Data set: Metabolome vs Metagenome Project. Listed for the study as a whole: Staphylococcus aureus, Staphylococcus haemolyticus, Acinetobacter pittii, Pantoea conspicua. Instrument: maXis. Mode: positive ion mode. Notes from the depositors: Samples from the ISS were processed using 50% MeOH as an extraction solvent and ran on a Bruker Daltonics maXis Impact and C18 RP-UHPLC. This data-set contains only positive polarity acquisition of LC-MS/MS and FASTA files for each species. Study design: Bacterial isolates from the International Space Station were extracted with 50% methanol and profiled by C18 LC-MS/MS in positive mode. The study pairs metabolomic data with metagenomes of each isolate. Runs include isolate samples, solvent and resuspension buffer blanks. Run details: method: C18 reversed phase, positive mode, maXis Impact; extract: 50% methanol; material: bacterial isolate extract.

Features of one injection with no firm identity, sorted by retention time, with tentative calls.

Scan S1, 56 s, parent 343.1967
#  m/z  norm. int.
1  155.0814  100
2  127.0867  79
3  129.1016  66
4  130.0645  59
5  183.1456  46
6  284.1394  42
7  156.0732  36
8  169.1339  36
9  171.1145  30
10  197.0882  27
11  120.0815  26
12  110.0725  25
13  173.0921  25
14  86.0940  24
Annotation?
Low-mass fragments fit 169.1339 C9H17N2O+, 130.0645 C9H8N+, 127.0867 C6H11N2O+, 120.0815 C8H10N+. Often a marker: 130.0645 (indole methylene), 120.0815 (phenylalanine immonium); isomers are possible. No formula scored well. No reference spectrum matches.

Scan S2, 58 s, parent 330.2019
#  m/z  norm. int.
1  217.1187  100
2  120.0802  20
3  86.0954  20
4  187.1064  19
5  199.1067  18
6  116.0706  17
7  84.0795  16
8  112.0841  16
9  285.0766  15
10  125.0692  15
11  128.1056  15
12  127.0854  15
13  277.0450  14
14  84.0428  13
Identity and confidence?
Low-mass fragments fit 120.0802 C8H10N+, 116.0706 C5H10NO2+, 86.0954 C5H12N+. Often a marker: 120.0802 (phenylalanine immonium), 86.0954 (leucine or isoleucine immonium); isomers are possible. Formula candidates: C15H28N3O5+ (59% of fragment height). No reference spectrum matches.

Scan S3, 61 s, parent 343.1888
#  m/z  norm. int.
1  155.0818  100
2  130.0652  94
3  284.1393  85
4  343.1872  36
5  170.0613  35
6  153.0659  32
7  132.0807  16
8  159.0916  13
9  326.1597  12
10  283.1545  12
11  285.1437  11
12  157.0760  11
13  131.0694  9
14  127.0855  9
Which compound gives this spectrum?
Tentatively NC(N)=NCCCC1NC(=O)C(Cc2c[nH]c3ccccc23)NC1=O or a related isomer (C17H22N6O2, [M+H]+). Likely class: Indoles and derivatives. Estimated probability 0.52.
Structure candidates for C17H22N6O2 [M+H]+, most likely first: NC(N)=NCCCC1NC(=O)C(Cc2c[nH]c3ccccc23)NC1=O, p=52% | none of these, p=48%
Annotated peaks: 343.1872: C17H23N6O2+ (precursor) | 326.1597: C17H20N5O2+ | 284.1393: C16H18N3O2+ | 283.1545: C16H19N4O+ | 159.0916: C10H11N2+ | 157.0760: C10H9N2+ | 155.0818: C7H11N2O2+ | 153.0659: C7H9N2O2+ | 132.0807: C9H10N+ | 130.0652: C9H8N+ | 127.0855: C6H11N2O+

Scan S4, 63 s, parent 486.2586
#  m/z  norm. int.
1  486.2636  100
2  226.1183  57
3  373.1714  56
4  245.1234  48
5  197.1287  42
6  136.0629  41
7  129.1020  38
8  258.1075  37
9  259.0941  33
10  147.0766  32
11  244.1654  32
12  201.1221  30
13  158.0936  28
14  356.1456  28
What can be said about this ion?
No formula scored well. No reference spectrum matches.

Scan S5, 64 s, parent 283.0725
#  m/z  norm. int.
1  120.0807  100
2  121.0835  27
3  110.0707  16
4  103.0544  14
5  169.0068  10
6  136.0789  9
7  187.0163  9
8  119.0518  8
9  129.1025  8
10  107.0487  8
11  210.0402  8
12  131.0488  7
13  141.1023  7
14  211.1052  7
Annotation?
Low-mass fragments fit 129.1025 C6H13N2O+, 103.0544 C8H7+. No formula scored well. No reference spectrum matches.

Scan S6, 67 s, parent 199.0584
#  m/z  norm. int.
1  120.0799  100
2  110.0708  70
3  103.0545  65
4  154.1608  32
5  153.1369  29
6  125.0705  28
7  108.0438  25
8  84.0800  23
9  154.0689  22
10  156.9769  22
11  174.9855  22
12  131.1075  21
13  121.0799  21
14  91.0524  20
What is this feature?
Low-mass fragments fit 120.0799 C8H10N+. Often a marker: 120.0799 (phenylalanine immonium); isomers are possible. No formula scored well. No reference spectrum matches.

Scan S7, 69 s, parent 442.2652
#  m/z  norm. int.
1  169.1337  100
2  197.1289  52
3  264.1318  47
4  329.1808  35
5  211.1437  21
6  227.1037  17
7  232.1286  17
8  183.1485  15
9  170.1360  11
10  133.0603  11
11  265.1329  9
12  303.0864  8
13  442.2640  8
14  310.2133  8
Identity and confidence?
C20H36N5O6+; most likely C20H35N5O6 as [M+H]+. No structure assigned. Estimated probability 0.79.
Annotated peaks: 442.2640: C20H36N5O6+ (precursor) | 329.1808: C14H25N4O5+ | 232.1286: C9H18N3O4+ | 227.1037: C13H13N3O+• | 211.1437: C11H19N2O2+ | 197.1289: C10H17N2O2+ | 183.1485: C10H19N2O+ | 169.1337: C9H17N2O+ | 133.0603: C4H9N2O3+

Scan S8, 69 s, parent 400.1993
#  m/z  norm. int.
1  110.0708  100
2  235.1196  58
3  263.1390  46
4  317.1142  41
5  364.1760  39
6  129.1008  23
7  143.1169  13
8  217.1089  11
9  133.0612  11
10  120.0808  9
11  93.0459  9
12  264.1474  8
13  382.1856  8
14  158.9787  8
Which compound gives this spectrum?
Neutral losses: 2 H2O to 364.1760. Low-mass fragments fit 120.0808 C8H10N+, 110.0708 C5H8N3+. Often a marker: 110.0708 (histidine immonium); isomers are possible. No formula scored well. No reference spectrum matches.
